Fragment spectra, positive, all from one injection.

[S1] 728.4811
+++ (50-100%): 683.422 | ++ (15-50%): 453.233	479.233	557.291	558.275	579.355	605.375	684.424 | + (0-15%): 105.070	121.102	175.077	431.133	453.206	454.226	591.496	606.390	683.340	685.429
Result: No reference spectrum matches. Formula: undetermined. Precursor loses C2H7N to 683.422. Low-mass fragments fit 121.102 C9H13+, 105.070 C8H9+. tR 10.2 min.

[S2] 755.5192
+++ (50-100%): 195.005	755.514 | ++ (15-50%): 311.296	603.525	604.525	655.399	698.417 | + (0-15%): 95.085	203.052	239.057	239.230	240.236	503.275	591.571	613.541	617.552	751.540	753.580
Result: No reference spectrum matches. Candidate ion formulas, none certain: C42H76O9P+, score 0.14. tR 10.2 min.

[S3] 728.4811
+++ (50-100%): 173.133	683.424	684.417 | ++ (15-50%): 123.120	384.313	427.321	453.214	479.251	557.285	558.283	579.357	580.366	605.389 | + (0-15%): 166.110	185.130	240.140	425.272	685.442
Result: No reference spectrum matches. Formula: undetermined. Precursor loses C2H7N to 683.424. Low-mass fragments fit 173.133 C13H17+. tR 10.1 min.

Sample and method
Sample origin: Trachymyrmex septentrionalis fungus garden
Acquired on: maXis
Preparation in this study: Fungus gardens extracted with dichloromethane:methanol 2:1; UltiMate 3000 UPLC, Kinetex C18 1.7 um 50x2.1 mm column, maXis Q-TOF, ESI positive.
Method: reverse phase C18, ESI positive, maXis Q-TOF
Material: fungus garden
Latitude and longitude as deposited: 32.88 N, 81.95 W
Extract: dichloromethane-methanol 2:1
Study: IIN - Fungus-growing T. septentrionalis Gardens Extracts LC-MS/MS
